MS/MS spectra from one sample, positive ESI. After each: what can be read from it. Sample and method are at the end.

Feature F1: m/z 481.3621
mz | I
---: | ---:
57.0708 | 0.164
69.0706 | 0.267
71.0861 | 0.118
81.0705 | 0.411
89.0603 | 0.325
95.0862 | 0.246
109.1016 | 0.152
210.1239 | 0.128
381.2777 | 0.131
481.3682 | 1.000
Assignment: Low-mass fragments fit 109.1016 C8H13+, 95.0862 C7H11+, 89.0603 C4H9O2+, 81.0705 C6H9+, 71.0861 C5H11+, 69.0706 C5H9+, 57.0708 C4H9+. Commonly read as 89.0603 (polyethylene glycol unit), though other structures fit. Retention 480 s.

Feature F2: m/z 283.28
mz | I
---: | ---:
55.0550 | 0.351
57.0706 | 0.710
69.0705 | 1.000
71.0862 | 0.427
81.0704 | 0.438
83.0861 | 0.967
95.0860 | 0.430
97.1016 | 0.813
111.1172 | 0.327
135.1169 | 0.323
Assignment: Low-mass fragments fit 83.0861 C6H11+, 81.0704 C6H9+, 71.0862 C5H11+, 69.0705 C5H9+, 57.0706 C4H9+, 55.0550 C4H7+. Retention 475 s.

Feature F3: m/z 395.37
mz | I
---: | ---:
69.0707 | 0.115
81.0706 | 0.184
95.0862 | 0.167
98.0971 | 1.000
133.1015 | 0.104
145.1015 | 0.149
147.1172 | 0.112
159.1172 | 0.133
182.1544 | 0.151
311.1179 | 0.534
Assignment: Low-mass fragments fit 159.1172 C12H15+, 147.1172 C11H15+, 145.1015 C11H13+, 98.0971 C6H12N+, 95.0862 C7H11+, 81.0706 C6H9+, 69.0707 C5H9+. Retention 477 s.

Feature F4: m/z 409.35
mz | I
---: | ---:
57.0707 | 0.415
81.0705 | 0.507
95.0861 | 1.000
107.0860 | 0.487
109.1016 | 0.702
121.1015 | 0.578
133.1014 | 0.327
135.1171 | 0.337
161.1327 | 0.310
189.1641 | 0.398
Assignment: Low-mass fragments fit 161.1327 C12H17+, 109.1016 C8H13+, 107.0860 C8H11+, 95.0861 C7H11+, 81.0705 C6H9+, 57.0707 C4H9+. Retention 479 s.

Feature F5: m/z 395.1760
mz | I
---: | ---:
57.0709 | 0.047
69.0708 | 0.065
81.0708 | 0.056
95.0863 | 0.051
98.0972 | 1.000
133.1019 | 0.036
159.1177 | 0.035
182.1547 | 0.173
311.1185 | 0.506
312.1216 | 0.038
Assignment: Low-mass fragments fit 98.0972 C6H12N+, 95.0863 C7H11+, 81.0708 C6H9+, 69.0708 C5H9+. Retention 481 s.

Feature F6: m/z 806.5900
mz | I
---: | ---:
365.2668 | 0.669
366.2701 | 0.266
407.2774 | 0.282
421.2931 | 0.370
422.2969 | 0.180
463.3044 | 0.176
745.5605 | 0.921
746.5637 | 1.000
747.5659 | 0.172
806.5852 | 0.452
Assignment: No annotation. Retention 480 s.

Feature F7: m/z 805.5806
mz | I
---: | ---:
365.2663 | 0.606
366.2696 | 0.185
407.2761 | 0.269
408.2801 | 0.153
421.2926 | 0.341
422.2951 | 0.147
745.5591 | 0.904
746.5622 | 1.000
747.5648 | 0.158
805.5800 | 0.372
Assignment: No annotation. Retention 477 s.

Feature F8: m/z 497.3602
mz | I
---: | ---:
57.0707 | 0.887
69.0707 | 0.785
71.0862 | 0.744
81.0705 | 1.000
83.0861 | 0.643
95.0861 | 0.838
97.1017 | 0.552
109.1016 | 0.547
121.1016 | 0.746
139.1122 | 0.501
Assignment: Low-mass fragments fit 139.1122 C9H15O+, 109.1016 C8H13+, 97.1017 C7H13+, 95.0861 C7H11+, 83.0861 C6H11+, 81.0705 C6H9+, 71.0862 C5H11+, 69.0707 C5H9+, 57.0707 C4H9+. Retention 481 s.

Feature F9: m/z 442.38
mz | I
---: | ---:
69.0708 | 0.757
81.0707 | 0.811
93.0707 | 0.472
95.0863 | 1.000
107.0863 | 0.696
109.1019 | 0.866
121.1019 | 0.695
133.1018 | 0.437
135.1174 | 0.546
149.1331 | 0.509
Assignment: Low-mass fragments fit 149.1331 C11H17+, 109.1019 C8H13+, 107.0863 C8H11+, 95.0863 C7H11+, 93.0707 C7H9+, 81.0707 C6H9+, 69.0708 C5H9+. Retention 481 s.

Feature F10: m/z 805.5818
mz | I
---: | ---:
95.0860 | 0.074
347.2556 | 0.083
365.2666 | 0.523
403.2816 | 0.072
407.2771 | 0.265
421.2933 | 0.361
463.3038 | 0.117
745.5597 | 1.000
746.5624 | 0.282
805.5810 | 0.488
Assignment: Low-mass fragments fit 95.0860 C7H11+. Retention 480 s.

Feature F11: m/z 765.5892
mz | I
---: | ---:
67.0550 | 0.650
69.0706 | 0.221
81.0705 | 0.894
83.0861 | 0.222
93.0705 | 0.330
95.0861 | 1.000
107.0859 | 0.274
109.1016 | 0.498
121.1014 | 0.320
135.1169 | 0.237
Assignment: Low-mass fragments fit 109.1016 C8H13+, 107.0859 C8H11+, 95.0861 C7H11+, 93.0705 C7H9+, 83.0861 C6H11+, 81.0705 C6H9+, 69.0706 C5H9+, 67.0550 C5H7+. Retention 481 s.

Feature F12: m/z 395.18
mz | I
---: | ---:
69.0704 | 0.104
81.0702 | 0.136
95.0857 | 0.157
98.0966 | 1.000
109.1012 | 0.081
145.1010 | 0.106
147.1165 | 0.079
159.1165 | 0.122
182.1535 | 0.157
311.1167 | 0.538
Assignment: Low-mass fragments fit 159.1165 C12H15+, 147.1165 C11H15+, 145.1010 C11H13+, 109.1012 C8H13+, 98.0966 C6H12N+, 95.0857 C7H11+, 81.0702 C6H9+, 69.0704 C5H9+. Retention 478 s.

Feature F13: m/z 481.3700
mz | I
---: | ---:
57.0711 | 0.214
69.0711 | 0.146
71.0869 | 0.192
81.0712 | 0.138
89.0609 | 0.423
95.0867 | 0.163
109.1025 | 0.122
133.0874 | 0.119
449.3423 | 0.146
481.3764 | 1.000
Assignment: No confident match or formula. Retention 484 s.

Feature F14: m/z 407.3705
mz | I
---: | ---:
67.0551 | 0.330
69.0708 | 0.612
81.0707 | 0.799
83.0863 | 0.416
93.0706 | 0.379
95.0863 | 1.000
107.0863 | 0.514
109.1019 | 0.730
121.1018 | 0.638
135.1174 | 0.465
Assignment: Low-mass fragments fit 109.1019 C8H13+, 107.0863 C8H11+, 95.0863 C7H11+, 93.0706 C7H9+, 83.0863 C6H11+, 81.0707 C6H9+, 69.0708 C5H9+, 67.0551 C5H7+. Retention 485 s.

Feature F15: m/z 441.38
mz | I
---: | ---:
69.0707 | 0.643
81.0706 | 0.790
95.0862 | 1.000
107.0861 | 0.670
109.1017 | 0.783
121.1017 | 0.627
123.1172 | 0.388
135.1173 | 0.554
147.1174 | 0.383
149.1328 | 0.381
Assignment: Low-mass fragments fit 149.1328 C11H17+, 147.1174 C11H15+, 109.1017 C8H13+, 107.0861 C8H11+, 95.0862 C7H11+, 81.0706 C6H9+, 69.0707 C5H9+. Retention 486 s.

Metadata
Organism or sample type: Euphorbiaceae
MS platform: Q-Exactive Plus
Preparation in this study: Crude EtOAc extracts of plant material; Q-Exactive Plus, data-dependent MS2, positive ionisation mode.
Material: plant crude extract
Method: Q-Exactive Plus, ddMS2, positive mode
Extract: ethyl acetate
Setting: New Caledonia
Data set: New Caledonian Euphorbiaceae part1
